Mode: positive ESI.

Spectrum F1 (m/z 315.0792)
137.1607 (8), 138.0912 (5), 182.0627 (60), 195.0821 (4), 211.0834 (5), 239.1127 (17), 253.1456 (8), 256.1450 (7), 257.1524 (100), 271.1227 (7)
Best ion formula, uncertain: C10H16N2NaO8+. This scan alone may not settle the call. Some main peaks are unassigned, so the spectrum may be mixed. Observed at 268 s.

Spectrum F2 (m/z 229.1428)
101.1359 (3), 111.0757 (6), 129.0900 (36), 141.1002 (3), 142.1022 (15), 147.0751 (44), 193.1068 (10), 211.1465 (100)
Best ion formula, uncertain: C12H21O4+. This scan alone may not settle the call. Some main peaks are unassigned, so the spectrum may be mixed. Observed at 280 s.

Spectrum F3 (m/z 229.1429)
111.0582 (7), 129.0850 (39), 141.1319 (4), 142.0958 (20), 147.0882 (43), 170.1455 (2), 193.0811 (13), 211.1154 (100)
Best ion formula, uncertain: C12H21O4+. This scan alone may not settle the call. Some main peaks are unassigned, so the spectrum may be mixed. Observed at 274 s.

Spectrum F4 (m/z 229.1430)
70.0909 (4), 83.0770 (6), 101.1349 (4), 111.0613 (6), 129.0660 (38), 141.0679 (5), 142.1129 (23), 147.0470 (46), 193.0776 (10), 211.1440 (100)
Best ion formula, uncertain: C12H21O4+. This scan alone may not settle the call. Some main peaks are unassigned, so the spectrum may be mixed. Observed at 270 s.

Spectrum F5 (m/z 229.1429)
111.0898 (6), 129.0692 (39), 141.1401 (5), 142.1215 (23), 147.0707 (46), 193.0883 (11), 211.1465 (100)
Best ion formula, uncertain: C12H21O4+. This scan alone may not settle the call. Some main peaks are unassigned, so the spectrum may be mixed. Observed at 269 s.

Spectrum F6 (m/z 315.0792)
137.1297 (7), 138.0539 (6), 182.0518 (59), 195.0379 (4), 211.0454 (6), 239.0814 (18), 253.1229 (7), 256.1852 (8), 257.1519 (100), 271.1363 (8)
Best ion formula, uncertain: C10H16N2NaO8+. This scan alone may not settle the call. Some main peaks are unassigned, so the spectrum may be mixed. Observed at 276 s.

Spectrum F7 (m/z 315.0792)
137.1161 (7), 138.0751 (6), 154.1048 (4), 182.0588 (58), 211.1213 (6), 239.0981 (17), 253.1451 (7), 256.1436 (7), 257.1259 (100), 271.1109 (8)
Best ion formula, uncertain: C10H16N2NaO8+. This scan alone may not settle the call. Some main peaks are unassigned, so the spectrum may be mixed. Observed at 271 s.

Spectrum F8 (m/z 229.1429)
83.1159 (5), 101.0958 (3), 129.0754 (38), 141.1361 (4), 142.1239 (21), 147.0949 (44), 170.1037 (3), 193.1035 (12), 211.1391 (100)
Composition C12H21O4+; not identified further. This scan alone may not settle the call. Some main peaks are unassigned, so the spectrum may be mixed. Observed at 267 s.

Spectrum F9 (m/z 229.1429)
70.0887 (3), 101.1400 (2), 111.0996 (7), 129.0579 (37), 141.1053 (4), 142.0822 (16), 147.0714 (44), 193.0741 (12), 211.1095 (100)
Best ion formula, uncertain: C12H21O4+. This scan alone may not settle the call. Some main peaks are unassigned, so the spectrum may be mixed. Observed at 277 s.

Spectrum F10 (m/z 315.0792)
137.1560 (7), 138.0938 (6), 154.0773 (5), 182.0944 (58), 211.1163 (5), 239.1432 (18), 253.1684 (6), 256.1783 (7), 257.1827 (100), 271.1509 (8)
Best ion formula, uncertain: C10H16N2NaO8+. This scan alone may not settle the call. Some main peaks are unassigned, so the spectrum may be mixed. Observed at 275 s.

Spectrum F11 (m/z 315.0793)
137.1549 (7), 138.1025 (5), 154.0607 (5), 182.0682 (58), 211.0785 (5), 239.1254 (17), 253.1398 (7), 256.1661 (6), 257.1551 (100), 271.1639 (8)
Best ion formula, uncertain: C10H16N2NaO8+. This scan alone may not settle the call. Some main peaks are unassigned, so the spectrum may be mixed. Observed at 281 s.

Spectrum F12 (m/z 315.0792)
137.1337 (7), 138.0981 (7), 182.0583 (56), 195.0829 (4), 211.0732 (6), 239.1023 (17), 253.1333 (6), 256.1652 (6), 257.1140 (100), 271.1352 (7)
Best ion formula, uncertain: C10H16N2NaO8+. This scan alone may not settle the call. Some main peaks are unassigned, so the spectrum may be mixed. Observed at 267 s.

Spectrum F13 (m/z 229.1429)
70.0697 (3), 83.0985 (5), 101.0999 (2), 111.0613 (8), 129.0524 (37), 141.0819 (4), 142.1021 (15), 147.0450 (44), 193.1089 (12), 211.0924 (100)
Best ion formula, uncertain: C12H21O4+. This scan alone may not settle the call. Some main peaks are unassigned, so the spectrum may be mixed. Observed at 282 s.

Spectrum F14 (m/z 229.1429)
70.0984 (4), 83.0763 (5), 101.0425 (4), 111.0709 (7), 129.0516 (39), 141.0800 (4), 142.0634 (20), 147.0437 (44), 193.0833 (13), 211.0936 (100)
Best ion formula, uncertain: C12H21O4+. This scan alone may not settle the call. Some main peaks are unassigned, so the spectrum may be mixed. Observed at 275 s.

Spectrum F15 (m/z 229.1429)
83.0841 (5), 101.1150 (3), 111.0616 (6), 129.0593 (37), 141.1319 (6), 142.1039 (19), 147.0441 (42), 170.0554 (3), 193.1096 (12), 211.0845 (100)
Best ion formula, uncertain: C12H21O4+. This scan alone may not settle the call. Some main peaks are unassigned, so the spectrum may be mixed. Observed at 273 s.

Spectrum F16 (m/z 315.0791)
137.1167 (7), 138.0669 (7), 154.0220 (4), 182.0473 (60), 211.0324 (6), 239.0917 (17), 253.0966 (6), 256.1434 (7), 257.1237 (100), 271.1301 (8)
Best ion formula, uncertain: C10H16N2NaO8+. This scan alone may not settle the call. Some main peaks are unassigned, so the spectrum may be mixed. Observed at 280 s.

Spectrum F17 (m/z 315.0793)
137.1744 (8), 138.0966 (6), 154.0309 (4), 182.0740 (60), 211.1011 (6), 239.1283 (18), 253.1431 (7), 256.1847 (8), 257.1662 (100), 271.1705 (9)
Best ion formula, uncertain: C10H16N2NaO8+. This scan alone may not settle the call. Some main peaks are unassigned, so the spectrum may be mixed. Observed at 270 s.

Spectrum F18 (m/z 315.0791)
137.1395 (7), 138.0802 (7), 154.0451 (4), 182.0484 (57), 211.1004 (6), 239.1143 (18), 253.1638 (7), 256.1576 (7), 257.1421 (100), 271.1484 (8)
Best ion formula, uncertain: C10H16N2NaO8+. This scan alone may not settle the call. Some main peaks are unassigned, so the spectrum may be mixed. Observed at 273 s.

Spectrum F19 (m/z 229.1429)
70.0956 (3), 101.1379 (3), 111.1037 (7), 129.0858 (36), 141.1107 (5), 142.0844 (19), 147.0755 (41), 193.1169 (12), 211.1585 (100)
Best ion formula, uncertain: C12H21O4+. This scan alone may not settle the call. Some main peaks are unassigned, so the spectrum may be mixed. Observed at 276 s.

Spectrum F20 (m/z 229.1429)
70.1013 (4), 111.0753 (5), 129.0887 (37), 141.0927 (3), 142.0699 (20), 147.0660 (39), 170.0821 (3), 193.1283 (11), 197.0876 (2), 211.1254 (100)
Best ion formula, uncertain: C12H21O4+. This scan alone may not settle the call. Some main peaks are unassigned, so the spectrum may be mixed. Observed at 272 s.

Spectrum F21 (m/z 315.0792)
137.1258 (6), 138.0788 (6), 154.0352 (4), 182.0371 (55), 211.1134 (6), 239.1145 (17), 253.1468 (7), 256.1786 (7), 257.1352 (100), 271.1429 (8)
Best ion formula, uncertain: C10H16N2NaO8+. This scan alone may not settle the call. Some main peaks are unassigned, so the spectrum may be mixed. Observed at 279 s.

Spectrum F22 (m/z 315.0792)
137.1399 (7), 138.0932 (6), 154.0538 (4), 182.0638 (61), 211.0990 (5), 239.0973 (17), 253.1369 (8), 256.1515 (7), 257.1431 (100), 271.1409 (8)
Best ion formula, uncertain: C10H16N2NaO8+. This scan alone may not settle the call. Some main peaks are unassigned, so the spectrum may be mixed. Observed at 274 s.

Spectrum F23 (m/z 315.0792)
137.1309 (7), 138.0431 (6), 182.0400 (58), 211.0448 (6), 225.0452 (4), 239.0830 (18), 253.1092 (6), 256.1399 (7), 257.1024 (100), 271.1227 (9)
Best ion formula, uncertain: C10H16N2NaO8+. This scan alone may not settle the call. Some main peaks are unassigned, so the spectrum may be mixed. Observed at 277 s.

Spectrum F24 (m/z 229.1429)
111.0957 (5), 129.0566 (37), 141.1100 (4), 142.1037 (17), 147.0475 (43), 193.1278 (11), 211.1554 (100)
Best ion formula, uncertain: C12H21O4+. This scan alone may not settle the call. Some main peaks are unassigned, so the spectrum may be mixed. Observed at 271 s.

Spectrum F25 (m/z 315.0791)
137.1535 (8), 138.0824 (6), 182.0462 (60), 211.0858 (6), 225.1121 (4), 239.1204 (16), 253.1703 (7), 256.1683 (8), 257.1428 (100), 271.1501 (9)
Composition C10H16N2NaO8+; not identified further. This scan alone may not settle the call. Some main peaks are unassigned, so the spectrum may be mixed. Observed at 272 s.

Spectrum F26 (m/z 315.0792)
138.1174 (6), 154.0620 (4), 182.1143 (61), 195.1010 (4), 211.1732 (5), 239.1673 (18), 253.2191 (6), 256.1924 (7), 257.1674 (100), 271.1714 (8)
Best ion formula, uncertain: C10H16N2NaO8+. This scan alone may not settle the call. Some main peaks are unassigned, so the spectrum may be mixed. Observed at 282 s.

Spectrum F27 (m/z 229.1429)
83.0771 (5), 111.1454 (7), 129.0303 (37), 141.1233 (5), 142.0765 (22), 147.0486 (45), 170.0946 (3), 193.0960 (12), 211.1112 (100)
Best ion formula, uncertain: C12H21O4+. This scan alone may not settle the call. Some main peaks are unassigned, so the spectrum may be mixed. Observed at 268 s.

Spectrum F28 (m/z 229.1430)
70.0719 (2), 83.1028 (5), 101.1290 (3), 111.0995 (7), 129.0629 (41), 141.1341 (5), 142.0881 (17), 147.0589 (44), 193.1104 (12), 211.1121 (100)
Best ion formula, uncertain: C12H21O4+. This scan alone may not settle the call. Some main peaks are unassigned, so the spectrum may be mixed. Observed at 281 s.

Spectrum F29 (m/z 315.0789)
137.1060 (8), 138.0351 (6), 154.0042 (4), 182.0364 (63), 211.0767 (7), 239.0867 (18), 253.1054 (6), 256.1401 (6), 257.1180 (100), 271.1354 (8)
Best ion formula, uncertain: C10H16N2NaO8+. This scan alone may not settle the call. Some main peaks are unassigned, so the spectrum may be mixed. Observed at 283 s.

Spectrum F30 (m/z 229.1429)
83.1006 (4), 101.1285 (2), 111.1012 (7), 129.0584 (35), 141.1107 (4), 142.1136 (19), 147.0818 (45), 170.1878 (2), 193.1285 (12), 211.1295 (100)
Likely formula C12H20O4 ([M+H]+, ion C12H21O4+). Observed at 279 s.

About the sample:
Sample origin: Homo sapiens
MS platform: LTQ Orbitrap Velos (Thermo Scientific)
Sample: material: maternal plasma
Project: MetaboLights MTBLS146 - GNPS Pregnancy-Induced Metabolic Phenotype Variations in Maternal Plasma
